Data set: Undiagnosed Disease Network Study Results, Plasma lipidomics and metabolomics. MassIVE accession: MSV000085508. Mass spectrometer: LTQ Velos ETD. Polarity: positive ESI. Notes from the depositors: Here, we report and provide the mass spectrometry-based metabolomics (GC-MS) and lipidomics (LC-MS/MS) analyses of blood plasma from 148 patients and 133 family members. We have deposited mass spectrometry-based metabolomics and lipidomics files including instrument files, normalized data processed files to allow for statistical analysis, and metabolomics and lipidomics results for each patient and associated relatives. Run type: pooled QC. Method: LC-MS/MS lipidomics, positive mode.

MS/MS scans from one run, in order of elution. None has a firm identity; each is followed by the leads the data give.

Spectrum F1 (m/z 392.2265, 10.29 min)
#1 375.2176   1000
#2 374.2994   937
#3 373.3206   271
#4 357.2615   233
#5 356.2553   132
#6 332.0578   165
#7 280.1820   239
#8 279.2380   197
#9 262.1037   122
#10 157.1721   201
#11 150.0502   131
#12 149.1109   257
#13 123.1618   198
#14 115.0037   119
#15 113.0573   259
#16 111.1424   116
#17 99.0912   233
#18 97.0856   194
Ion formula probably C18H34NO8+. This scan alone may not settle the call.

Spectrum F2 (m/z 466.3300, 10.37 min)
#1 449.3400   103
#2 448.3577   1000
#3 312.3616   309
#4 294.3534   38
The ion is C23H49NO6P+. This scan alone may not settle the call. Much of the strong signal is not assigned to this ion.

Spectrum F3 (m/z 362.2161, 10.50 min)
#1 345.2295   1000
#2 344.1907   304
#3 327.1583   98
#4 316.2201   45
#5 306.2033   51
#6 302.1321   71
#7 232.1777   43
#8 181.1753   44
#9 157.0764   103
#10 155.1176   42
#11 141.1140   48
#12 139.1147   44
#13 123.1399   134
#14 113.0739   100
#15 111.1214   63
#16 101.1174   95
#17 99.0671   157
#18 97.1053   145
The ion is C17H32NO7+. This scan alone may not settle the call.

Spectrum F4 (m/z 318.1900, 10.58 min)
#1 301.1629   1000 "C15H25O6+ loss of NH3"
#2 300.3719   151
#3 283.1182   117
#4 243.1483   82
#5 183.1128   45
#6 169.1560   97
#7 157.0800   411
#8 155.1828   40
#9 141.1644   50 "C10H21+"
#10 127.1014   56
#11 125.1445   53
#12 123.1043   60
#13 115.1070   68
#14 113.1494   79
#15 109.1438   76
#16 101.0335   78
#17 99.0667   239
#18 95.0714   50
The ion is C15H28NO6+. This scan alone may not settle the call.

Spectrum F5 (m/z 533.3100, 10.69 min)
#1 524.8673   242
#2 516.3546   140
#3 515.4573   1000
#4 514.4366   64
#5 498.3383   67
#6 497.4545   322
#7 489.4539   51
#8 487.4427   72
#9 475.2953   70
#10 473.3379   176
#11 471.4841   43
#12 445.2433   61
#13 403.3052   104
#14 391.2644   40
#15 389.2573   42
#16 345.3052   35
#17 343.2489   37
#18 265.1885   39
Ion formula probably C30H45O8+. This scan alone may not settle the call. Much of the strong signal is not assigned to this ion.

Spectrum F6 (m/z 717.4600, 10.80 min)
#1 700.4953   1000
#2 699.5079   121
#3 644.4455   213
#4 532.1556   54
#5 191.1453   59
Ion formula probably C42H61N4O6+. This scan alone may not settle the call. Much of the strong signal is not assigned to this ion.

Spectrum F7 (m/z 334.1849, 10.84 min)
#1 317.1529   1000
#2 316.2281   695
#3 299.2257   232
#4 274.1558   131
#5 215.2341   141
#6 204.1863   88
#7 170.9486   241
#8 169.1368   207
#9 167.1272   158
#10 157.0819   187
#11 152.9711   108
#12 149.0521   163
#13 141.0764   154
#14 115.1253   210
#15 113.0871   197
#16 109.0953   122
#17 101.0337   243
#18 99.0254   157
Fragments with one fitting formula: 141.0764 C5H9N4O+, 101.0337 C3H5N2O2+. No formula scored well. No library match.

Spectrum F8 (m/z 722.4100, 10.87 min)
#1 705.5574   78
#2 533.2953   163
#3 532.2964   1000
Ion formula probably C42H57N3NaO6+. This scan alone may not settle the call.

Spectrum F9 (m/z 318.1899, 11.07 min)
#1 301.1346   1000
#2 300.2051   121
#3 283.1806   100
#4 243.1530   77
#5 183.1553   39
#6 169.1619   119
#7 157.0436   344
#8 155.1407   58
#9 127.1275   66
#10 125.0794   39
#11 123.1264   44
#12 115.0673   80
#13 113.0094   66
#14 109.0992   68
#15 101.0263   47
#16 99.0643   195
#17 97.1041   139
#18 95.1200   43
The ion is C15H28NO6+. This scan alone may not settle the call. Much of the strong signal is not assigned to this ion.

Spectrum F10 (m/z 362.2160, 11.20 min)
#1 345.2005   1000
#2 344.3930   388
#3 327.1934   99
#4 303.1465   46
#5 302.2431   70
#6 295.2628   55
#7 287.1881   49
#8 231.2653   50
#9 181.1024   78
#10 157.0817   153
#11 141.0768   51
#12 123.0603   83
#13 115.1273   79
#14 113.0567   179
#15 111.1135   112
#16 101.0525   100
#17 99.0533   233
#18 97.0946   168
The ion is C17H32NO7+. This scan alone may not settle the call.

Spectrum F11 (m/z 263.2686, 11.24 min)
#1 245.2261   65
#2 245.1530   78
#3 217.1584   34
#4 137.0960   39
#5 132.1380   1000 "C7H18NO+"
#6 123.1168   31
#7 123.0802   38
#8 109.1008   32
#9 104.9920   101
Ion formula probably C14H35N2O2+.

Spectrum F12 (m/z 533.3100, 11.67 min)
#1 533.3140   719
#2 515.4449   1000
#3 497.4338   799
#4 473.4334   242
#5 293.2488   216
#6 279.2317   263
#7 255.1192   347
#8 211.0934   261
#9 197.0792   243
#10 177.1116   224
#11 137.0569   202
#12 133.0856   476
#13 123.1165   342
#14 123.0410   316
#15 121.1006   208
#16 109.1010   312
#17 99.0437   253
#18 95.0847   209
Ion formula probably C30H45O8+. This scan alone may not settle the call.

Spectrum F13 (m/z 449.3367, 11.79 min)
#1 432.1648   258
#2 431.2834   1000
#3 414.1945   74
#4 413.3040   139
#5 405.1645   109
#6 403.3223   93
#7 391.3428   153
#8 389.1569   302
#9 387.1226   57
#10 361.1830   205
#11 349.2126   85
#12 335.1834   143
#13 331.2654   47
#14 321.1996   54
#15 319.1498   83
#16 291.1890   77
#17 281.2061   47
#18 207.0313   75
Ion formula probably C26H45N2O4+. This scan alone may not settle the call.

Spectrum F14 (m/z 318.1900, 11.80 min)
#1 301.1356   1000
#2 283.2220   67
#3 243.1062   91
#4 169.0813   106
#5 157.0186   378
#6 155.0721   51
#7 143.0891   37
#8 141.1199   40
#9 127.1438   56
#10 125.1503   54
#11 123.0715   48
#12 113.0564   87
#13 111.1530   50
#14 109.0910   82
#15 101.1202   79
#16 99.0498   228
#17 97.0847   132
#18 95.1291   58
The ion is C15H28NO6+. This scan alone may not settle the call. Much of the strong signal is not assigned to this ion.

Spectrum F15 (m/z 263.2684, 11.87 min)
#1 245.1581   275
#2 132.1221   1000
Ion formula probably C14H35N2O2+. This scan alone may not settle the call. Much of the strong signal is not assigned to this ion.
